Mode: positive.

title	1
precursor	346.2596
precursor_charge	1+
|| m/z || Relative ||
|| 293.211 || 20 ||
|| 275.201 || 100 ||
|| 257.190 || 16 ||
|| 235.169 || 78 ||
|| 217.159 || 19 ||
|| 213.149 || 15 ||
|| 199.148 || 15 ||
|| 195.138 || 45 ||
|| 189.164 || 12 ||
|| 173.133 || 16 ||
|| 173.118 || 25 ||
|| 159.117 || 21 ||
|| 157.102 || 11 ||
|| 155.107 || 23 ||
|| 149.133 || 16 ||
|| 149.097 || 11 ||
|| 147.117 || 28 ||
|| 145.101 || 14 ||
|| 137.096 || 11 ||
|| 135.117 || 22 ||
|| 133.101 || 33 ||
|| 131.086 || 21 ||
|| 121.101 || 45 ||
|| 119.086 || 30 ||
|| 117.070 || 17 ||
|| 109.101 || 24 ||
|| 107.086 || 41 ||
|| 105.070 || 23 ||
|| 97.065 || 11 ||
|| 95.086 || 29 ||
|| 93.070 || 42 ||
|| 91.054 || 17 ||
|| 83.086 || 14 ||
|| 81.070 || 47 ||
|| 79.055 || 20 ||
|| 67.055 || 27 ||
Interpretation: Tentatively the lipid FA 18:2;O3 (C18H32O5, [M+NH4]+). (p = 0.53). RT = 7.9 min.
Fragment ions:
  293.211: C18H29O3+ (2 H2O + NH3 lost)
  275.201: C18H27O2+ (H9NO3 lost)
  257.190: C18H25O+ (H11NO4 lost)
  235.169: C15H23O2+
  217.159: C15H21O+
  213.149: C12H21O3+
  199.148: C15H19+
  189.164: C14H21+
  173.133: C13H17+
  173.118: C9H17O3+
  159.117: C12H15+
  157.102: C12H13+
  155.107: C9H15O2+
  149.133: C11H17+
  149.097: C10H13O+
  147.117: C11H15+
  145.101: C11H13+
  137.096: C9H13O+
  135.117: C10H15+
  133.101: C10H13+
  131.086: C10H11+
  121.101: C9H13+
  119.086: C9H11+
  117.070: C9H9+
  109.101: C8H13+
  107.086: C8H11+
  105.070: C8H9+
  97.065: C6H9O+
  95.086: C7H11+
  93.070: C7H9+
  91.054: C7H7+
  83.086: C6H11+
  81.070: C6H9+
  79.055: C6H7+
  67.055: C5H7+

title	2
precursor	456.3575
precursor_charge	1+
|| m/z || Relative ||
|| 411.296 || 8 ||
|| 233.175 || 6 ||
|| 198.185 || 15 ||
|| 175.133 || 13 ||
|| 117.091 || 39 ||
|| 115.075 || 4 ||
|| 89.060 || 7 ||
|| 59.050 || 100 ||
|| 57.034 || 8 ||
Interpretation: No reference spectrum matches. No formula scored well. By mass alone: 117.091 C6H13O2+, 89.060 C4H9O2+, 59.050 C3H7O+, 57.034 C3H5O+. RT = 6.9 min

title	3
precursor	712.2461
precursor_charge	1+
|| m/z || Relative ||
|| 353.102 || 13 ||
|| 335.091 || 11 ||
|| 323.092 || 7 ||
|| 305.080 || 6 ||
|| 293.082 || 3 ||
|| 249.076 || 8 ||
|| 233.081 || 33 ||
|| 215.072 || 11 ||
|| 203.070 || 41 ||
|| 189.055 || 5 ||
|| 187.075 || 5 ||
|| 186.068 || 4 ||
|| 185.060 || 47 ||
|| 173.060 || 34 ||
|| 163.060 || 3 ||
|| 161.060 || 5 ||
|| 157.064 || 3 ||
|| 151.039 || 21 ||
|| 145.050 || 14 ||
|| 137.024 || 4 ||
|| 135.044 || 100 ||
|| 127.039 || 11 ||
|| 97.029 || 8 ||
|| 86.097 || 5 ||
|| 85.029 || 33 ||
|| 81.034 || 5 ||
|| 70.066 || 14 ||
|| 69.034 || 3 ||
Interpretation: [M+NH4]+ of C32H38O17; a weak lead is OCC1OC(OC2C(O)C(CO)OC(Oc3cc4c(cc3C3OCC5C(c6ccc7c(c6)OCO7)OCC35)OCO4)C2O)C(O)C(O)C1O or something close to it. Likely class: Lignan glycosides. (p = 0.52). RT = 7.0 min.
Fragment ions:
  353.102: C20H17O6+
  335.091: C20H15O5+
  323.092: C19H15O5+
  305.080: C19H13O4+
  249.076: C13H13O5+
  233.081: C13H13O4+
  203.070: C12H11O3+
  189.055: C11H9O3+
  187.075: C12H11O2+
  185.060: C12H9O2+
  173.060: C11H9O2+
  161.060: C10H9O2+
  151.039: C8H7O3+
  145.050: C6H9O4+
  137.024: C7H5O3+
  135.044: C8H7O2+
  127.039: C6H7O3+
  97.029: C5H5O2+
  85.029: C4H5O2+
  81.034: C5H5O+
Ranked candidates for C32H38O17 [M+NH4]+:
  15% Sesaminol glucosyl-(1->2)-glucoside, OCC1OC(OC2C(Oc3cc4c(cc3C3OCC5C(c6ccc7c(c6)OCO7)OCC35)OCO4)OC(CO)C(O)C2O)C(O)C(O)C1O
  14% OCC1OC(OC2C(CO)OC(Oc3cc4c(cc3C3OCC5C(c6ccc7c(c6)OCO7)OCC35)OCO4)C(O)C2O)C(O)C(O)C1O
  11% OCC1OC(OC2C(O)C(CO)OC(Oc3cc4c(cc3C3OCC5C(c6ccc7c(c6)OCO7)OCC35)OCO4)C2O)C(O)C(O)C1O
  5% Neocuscutoside C, OCC1OC(OCC2OC(Oc3cc4c(cc3C3OCC5C(c6ccc7c(c6)OCO7)OCC35)OCO4)C(O)C(O)C2O)C(O)C(O)C1O
  55% something else

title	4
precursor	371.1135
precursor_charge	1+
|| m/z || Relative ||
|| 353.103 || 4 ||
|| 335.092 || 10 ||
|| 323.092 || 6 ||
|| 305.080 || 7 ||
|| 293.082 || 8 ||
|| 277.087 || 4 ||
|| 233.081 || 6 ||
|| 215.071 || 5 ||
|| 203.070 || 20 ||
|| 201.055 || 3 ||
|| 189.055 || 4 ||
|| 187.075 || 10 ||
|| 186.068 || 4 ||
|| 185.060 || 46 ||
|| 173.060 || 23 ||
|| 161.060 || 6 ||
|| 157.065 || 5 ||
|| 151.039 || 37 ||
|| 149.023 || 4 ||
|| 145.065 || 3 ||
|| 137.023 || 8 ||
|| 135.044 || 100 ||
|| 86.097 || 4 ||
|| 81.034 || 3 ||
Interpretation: [M+H]+ of C20H18O7; a weak lead is Oc1c(C2OCC3C(c4ccc5c(c4)OCO5)OCC23)ccc2c1OCO2 or something close to it. Likely class: Furanoid lignans. (p = 0.51). RT = 7.0 min.
Fragment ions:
  335.092: C20H15O5+ (2 H2O lost)
  323.092: C19H15O5+ (CH4O2 lost)
  293.082: C18H13O4+ (C2H6O3 lost)
  277.087: C18H13O3+ (C2H6O4 lost)
  233.081: C13H13O4+
  215.071: C13H11O3+
  203.070: C12H11O3+
  187.075: C12H11O2+
  185.060: C12H9O2+
  173.060: C11H9O2+
  161.060: C10H9O2+
  157.065: C11H9O+
  151.039: C8H7O3+
  137.023: C7H5O3+
  135.044: C8H7O2+
Ranked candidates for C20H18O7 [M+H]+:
  30% sesamolin, c1cc2c(cc1OC1OCC3C(c4ccc5c(c4)OCO5)OCC13)OCO2
  30% Episesaminol, Oc1cc2c(cc1C1OCC3C(c4ccc5c(c4)OCO5)OCC13)OCO2
  5% Oc1cc(C2OCC3C(c4ccc5c(c4)OCO5)OCC23)cc2c1OCO2
  5% Oc1c(C2OCC3C(c4ccc5c(c4)OCO5)OCC23)ccc2c1OCO2
  5% c1cc2c(cc1C1OCC3C(COC3c3ccc4c(c3)OCO4)O1)OCO2
  25% something else

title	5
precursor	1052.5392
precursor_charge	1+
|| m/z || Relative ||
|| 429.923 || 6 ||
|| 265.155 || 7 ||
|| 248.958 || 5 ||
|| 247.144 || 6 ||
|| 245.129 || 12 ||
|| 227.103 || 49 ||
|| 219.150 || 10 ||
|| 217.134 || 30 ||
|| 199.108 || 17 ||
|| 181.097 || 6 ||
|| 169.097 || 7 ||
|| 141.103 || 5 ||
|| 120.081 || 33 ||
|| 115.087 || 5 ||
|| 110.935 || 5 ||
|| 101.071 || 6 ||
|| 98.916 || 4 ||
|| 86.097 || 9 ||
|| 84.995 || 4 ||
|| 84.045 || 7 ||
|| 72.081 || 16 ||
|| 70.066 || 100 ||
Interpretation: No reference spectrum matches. No formula scored well. By mass alone: 169.097 C8H13N2O2+, 120.081 C8H10N+, 115.087 C5H11N2O+, 101.071 C4H9N2O+, 86.097 C5H12N+, 84.045 C4H6NO+, 72.081 C4H10N+, 70.066 C4H8N+. Often a marker: 120.081 (phenylalanine immonium), 70.066 (proline immonium); isomers are possible. RT = 7.0 min

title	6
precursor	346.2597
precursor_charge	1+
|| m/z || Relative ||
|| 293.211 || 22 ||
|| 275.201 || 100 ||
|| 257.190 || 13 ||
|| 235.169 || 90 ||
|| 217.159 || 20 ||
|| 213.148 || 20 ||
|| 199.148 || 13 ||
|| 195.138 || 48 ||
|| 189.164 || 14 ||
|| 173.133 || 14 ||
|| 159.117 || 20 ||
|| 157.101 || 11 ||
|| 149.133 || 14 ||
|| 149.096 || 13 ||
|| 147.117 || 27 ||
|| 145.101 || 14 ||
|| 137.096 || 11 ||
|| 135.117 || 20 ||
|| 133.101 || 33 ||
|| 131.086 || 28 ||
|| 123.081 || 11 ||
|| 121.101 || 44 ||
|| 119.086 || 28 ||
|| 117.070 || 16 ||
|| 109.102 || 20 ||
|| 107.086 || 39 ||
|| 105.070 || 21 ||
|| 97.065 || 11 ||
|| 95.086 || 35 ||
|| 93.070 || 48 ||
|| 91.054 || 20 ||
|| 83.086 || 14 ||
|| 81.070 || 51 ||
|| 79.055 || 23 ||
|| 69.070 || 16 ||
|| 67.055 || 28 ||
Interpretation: Tentatively the lipid FA 18:2;O3 (C18H32O5, [M+NH4]+). (p = 0.53). RT = 8.0 min.
Fragment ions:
  293.211: C18H29O3+ (2 H2O + NH3 lost)
  275.201: C18H27O2+ (H9NO3 lost)
  257.190: C18H25O+ (H11NO4 lost)
  235.169: C15H23O2+
  217.159: C15H21O+
  213.148: C12H21O3+
  199.148: C15H19+
  189.164: C14H21+
  173.133: C13H17+
  159.117: C12H15+
  157.101: C12H13+
  149.133: C11H17+
  149.096: C10H13O+
  147.117: C11H15+
  145.101: C11H13+
  137.096: C9H13O+
  135.117: C10H15+
  133.101: C10H13+
  131.086: C10H11+
  123.081: C8H11O+
  121.101: C9H13+
  119.086: C9H11+
  117.070: C9H9+
  109.102: C8H13+
  107.086: C8H11+
  105.070: C8H9+
  97.065: C6H9O+
  95.086: C7H11+
  93.070: C7H9+
  91.054: C7H7+
  83.086: C6H11+
  81.070: C6H9+
  79.055: C6H7+
  69.070: C5H9+
  67.055: C5H7+

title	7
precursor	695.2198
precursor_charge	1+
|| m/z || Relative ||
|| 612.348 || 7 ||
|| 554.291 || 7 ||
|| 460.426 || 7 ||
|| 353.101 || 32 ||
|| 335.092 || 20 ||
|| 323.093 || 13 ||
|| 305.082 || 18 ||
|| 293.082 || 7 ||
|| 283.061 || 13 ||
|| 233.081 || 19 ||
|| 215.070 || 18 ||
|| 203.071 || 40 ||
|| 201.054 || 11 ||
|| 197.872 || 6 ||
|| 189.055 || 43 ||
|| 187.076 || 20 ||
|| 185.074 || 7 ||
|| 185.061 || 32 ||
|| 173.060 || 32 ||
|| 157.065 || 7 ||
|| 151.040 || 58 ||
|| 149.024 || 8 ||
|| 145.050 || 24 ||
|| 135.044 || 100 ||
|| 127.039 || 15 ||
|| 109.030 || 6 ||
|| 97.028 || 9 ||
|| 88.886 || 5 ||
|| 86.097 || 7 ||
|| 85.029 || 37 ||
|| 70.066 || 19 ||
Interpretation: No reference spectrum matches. No formula scored well. By mass alone: 145.050 C6H9O4+, 127.039 C6H7O3+, 97.028 C5H5O2+, 86.097 C5H12N+, 85.029 C4H5O2+, 70.066 C4H8N+. Often a marker: 70.066 (proline immonium); isomers are possible. RT = 6.7 min

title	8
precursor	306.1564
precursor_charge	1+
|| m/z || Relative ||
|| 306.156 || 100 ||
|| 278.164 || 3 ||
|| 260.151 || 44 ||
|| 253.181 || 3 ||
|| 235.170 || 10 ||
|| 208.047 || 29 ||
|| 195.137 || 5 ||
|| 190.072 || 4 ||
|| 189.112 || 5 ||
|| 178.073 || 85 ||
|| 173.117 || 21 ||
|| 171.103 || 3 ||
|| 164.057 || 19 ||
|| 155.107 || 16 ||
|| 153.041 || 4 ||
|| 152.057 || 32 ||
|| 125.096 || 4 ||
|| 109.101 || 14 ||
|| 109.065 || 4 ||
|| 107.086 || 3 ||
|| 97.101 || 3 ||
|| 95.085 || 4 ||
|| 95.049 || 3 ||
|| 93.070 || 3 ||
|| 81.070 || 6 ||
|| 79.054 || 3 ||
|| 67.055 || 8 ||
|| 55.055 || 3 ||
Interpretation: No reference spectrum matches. Formula candidates: C14H20N5O3+ 0.85; C14H28NO2S2+ 0.15. Top candidate: [M+H]+ of C14H19N5O3. Under C14H20N5O3+: fragment formulas: 260.151 C13H18N5O+, 208.047 C7H6N5O3+, 190.072 C8H8N5O+, 178.073 C7H8N5O+, 173.117 C9H17O3+, 164.057 C6H6N5O+, 155.107 C9H15O2+, 153.041 C5H5N4O2+, 152.057 C5H6N5O+, 125.096 C8H13O+, 109.101 C8H13+, 109.065 C7H9O+, 97.101 C7H13+, 95.085 C7H11+, 95.049 C6H7O+, 81.070 C6H9+, 67.055 C5H7+. Mass differences fit CH2O2 to 260.151. RT = 6.4 min

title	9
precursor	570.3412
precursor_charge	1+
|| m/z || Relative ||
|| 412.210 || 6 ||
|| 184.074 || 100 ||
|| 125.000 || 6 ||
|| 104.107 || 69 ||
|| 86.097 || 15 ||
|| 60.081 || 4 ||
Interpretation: Tentatively the lipid LPC 18:1;O3 (C26H52NO10P, [M+H]+). (p = 0.95). RT = 6.9 min.
Fragment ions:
  412.210: C17H35NO8P+
  184.074: C5H15NO4P+
  125.000: C2H6O4P+
  104.107: C5H14NO+
  86.097: C5H12N+
  60.081: C3H10N+

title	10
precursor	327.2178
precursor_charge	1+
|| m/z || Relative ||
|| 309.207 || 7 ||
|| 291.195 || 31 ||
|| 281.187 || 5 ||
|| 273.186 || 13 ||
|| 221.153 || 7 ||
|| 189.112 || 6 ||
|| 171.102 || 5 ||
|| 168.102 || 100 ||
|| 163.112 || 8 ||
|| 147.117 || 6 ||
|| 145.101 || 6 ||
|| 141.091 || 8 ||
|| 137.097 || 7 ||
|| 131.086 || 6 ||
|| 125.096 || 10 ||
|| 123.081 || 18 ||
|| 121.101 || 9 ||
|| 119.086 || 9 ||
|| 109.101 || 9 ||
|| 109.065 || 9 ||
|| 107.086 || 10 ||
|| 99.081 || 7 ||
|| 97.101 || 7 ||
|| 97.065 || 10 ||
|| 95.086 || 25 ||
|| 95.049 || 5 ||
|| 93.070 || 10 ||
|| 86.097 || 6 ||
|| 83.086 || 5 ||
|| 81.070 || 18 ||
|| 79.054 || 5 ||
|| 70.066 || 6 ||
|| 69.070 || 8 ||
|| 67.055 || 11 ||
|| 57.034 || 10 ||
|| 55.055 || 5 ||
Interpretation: Likely formula C18H30O5 ([M+H]+, ion C18H31O5+). (p = 0.77). RT = 6.4 min.
Fragment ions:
  309.207: C18H29O4+ (H2O lost)
  291.195: C18H27O3+ (2 H2O lost)
  273.186: C18H25O2+ (3 H2O lost)
  221.153: C14H21O2+
  189.112: C9H17O4+
  171.102: C9H15O3+
  163.112: C11H15O+
  147.117: C11H15+
  145.101: C11H13+
  141.091: C8H13O2+
  137.097: C9H13O+
  131.086: C10H11+
  125.096: C8H13O+
  123.081: C8H11O+
  121.101: C9H13+
  119.086: C9H11+
  109.101: C8H13+
  109.065: C7H9O+
  107.086: C8H11+
  99.081: C6H11O+
  97.101: C7H13+
  97.065: C6H9O+
  95.086: C7H11+
  95.049: C6H7O+
  93.070: C7H9+
  83.086: C6H11+
  81.070: C6H9+
  79.054: C6H7+
  69.070: C5H9+
  67.055: C5H7+
  57.034: C3H5O+
  55.055: C4H7+

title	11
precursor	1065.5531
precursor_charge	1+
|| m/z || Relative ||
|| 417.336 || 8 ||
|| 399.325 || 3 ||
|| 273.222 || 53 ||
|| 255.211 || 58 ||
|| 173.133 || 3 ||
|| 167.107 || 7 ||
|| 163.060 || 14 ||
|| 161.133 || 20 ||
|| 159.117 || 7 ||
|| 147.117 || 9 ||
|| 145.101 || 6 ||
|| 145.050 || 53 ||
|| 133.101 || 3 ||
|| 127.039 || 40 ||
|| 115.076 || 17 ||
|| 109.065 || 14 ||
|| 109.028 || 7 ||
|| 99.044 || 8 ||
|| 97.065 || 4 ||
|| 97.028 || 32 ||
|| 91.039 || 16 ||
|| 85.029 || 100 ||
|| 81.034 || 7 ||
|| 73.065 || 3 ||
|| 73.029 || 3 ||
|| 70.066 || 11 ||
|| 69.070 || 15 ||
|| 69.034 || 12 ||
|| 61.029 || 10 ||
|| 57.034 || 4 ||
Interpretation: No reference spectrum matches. No formula scored well. By mass alone: 163.060 C6H11O5+, 161.133 C12H17+, 159.117 C12H15+, 147.117 C11H15+, 145.101 C11H13+, 145.050 C6H9O4+, 127.039 C6H7O3+, 115.076 C6H11O2+, 109.065 C7H9O+, 109.028 C6H5O2+, 99.044 C5H7O2+, 97.028 C5H5O2+, 91.039 C3H7O3+, 85.029 C4H5O2+, 81.034 C5H5O+, 70.066 C4H8N+, 69.070 C5H9+, 69.034 C4H5O+, 61.029 C2H5O2+. RT = 7.0 min

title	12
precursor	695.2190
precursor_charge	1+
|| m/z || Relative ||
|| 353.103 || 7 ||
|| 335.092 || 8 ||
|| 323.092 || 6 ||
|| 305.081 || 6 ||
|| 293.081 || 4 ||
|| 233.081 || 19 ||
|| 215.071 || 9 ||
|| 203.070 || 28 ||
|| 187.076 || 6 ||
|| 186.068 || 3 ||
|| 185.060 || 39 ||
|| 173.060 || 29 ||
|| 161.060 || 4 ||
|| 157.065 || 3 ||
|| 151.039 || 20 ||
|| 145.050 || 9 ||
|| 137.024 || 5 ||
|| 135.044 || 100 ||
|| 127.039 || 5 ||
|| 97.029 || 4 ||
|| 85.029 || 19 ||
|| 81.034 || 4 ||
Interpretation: [M+H]+ of C32H38O17; a weak lead is OCC1OC(OC2C(O)C(CO)OC(Oc3cc4c(cc3C3OCC5C(c6ccc7c(c6)OCO7)OCC35)OCO4)C2O)C(O)C(O)C1O or something close to it. (p = 0.52). RT = 6.9 min.
Fragment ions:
  353.103: C20H17O6+
  335.092: C20H15O5+
  323.092: C19H15O5+
  305.081: C19H13O4+
  293.081: C18H13O4+
  233.081: C13H13O4+
  215.071: C13H11O3+
  203.070: C12H11O3+
  187.076: C12H11O2+
  185.060: C12H9O2+
  173.060: C11H9O2+
  161.060: C10H9O2+
  151.039: C8H7O3+
  145.050: C6H9O4+
  137.024: C7H5O3+
  135.044: C8H7O2+
  127.039: C6H7O3+
  85.029: C4H5O2+
  81.034: C5H5O+
Ranked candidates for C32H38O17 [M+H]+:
  20% Neocuscutoside C, OCC1OC(OCC2OC(Oc3cc4c(cc3C3OCC5C(c6ccc7c(c6)OCO7)OCC35)OCO4)C(O)C(O)C2O)C(O)C(O)C1O
  16% Sesaminol glucosyl-(1->2)-glucoside, OCC1OC(OC2C(Oc3cc4c(cc3C3OCC5C(c6ccc7c(c6)OCO7)OCC35)OCO4)OC(CO)C(O)C2O)C(O)C(O)C1O
  7% OCC1OC(OC2C(CO)OC(Oc3cc4c(cc3C3OCC5C(c6ccc7c(c6)OCO7)OCC35)OCO4)C(O)C2O)C(O)C(O)C1O
  4% OCC1OC(OC2C(O)C(CO)OC(Oc3cc4c(cc3C3OCC5C(c6ccc7c(c6)OCO7)OCC35)OCO4)C2O)C(O)C(O)C1O
  53% something else

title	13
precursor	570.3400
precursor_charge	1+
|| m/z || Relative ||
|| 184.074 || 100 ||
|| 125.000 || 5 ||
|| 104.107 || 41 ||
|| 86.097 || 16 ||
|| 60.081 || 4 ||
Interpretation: Tentatively the lipid LPC 18:1;O3 (C26H52NO10P, [M+H]+). (p = 0.95). RT = 6.7 min.
Fragment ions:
  184.074: C5H15NO4P+
  125.000: C2H6O4P+
  104.107: C5H14NO+
  86.097: C5H12N+

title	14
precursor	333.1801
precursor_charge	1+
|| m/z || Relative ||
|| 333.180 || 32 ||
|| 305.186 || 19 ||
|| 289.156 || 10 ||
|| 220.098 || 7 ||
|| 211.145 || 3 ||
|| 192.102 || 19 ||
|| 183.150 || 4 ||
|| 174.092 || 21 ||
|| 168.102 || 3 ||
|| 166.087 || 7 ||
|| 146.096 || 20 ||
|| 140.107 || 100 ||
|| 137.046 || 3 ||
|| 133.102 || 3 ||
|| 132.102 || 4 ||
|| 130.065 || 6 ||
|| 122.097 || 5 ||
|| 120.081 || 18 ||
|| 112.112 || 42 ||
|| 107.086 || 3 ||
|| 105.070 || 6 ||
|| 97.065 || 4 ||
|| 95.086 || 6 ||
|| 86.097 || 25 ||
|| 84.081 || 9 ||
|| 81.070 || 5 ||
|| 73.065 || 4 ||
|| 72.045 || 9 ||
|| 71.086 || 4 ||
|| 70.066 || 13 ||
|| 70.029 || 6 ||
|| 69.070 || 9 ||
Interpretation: Likely formula C18H24N2O4 ([M+H]+, ion C18H25N2O4+). (p = 0.74). RT = 6.7 min.
Fragment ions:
  333.180: C18H25N2O4+ precursor
  305.186: C17H25N2O3+ (CO lost)
  289.156: C16H21N2O3+ (C2H4O lost)
  192.102: C11H14NO2+
  174.092: C11H12NO+
  166.087: C9H12NO2+
  146.096: C10H12N+
  140.107: C8H14NO+
  130.065: C9H8N+
  122.097: C8H12N+
  120.081: C8H10N+
  112.112: C7H14N+
  105.070: C8H9+
  95.086: C7H11+
  86.097: C5H12N+
  84.081: C5H10N+
  81.070: C6H9+
  72.045: C3H6NO+
  70.066: C4H8N+
  70.029: C3H4NO+
  69.070: C5H9+

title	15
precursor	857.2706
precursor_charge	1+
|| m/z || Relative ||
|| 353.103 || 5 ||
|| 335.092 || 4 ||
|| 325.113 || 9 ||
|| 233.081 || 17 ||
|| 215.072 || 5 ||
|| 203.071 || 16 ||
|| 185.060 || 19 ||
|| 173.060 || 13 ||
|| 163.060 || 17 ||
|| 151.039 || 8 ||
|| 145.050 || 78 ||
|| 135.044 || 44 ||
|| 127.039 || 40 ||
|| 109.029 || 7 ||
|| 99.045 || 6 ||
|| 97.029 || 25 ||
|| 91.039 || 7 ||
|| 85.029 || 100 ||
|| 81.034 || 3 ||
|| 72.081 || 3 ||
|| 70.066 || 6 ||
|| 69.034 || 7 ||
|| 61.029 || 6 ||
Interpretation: [M+H]+ of C38H48O22; a weak lead is OCC1OC(OCC2OC(Oc3cc4c(cc3C3OCC5C(c6ccc7c(c6)OCO7)OCC35)OCO4)C(OC3OC(CO)C(O)C(O)C3O)C(O)C2O)C(O)C(O)C1O or something close to it. (p = 0.52). RT = 6.2 min.
Fragment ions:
  353.103: C20H17O6+
  335.092: C20H15O5+
  325.113: C12H21O10+
  233.081: C13H13O4+
  203.071: C12H11O3+
  185.060: C12H9O2+
  173.060: C11H9O2+
  163.060: C6H11O5+
  151.039: C8H7O3+
  145.050: C6H9O4+
  135.044: C8H7O2+
  127.039: C6H7O3+
  109.029: C6H5O2+
  99.045: C5H7O2+
  97.029: C5H5O2+
  91.039: C3H7O3+
  85.029: C4H5O2+
  69.034: C4H5O+
  61.029: C2H5O2+
Ranked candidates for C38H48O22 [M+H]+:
  28% OCC1OC(OCC2OC(Oc3cc4c(cc3C3OCC5C(c6ccc7c(c6)OCO7)OCC35)OCO4)C(OC3OC(CO)C(O)C(O)C3O)C(O)C2O)C(O)C(O)C1O
  12% OCC1OC(OCC2OC(Oc3cc4c(cc3C3OCC5C(c6ccc7c(c6)OCO7)OCC35)OCO4)C(O)C(OC3OC(CO)C(O)C(O)C3O)C2O)C(O)C(O)C1O
  7% OCC1OC(OCC2OC(OCC3OC(Oc4cc5c(cc4C4OCC6C(c7ccc8c(c7)OCO8)OCC46)OCO5)C(O)C(O)C3O)C(O)C(O)C2O)C(O)C(O)C1O
  53% something else

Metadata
Instrument: Q Exactive
Material: Burger
Method: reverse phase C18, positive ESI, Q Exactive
Extract: methanol-water 1:1
Data set: Burger ingredients common human diet
Accession: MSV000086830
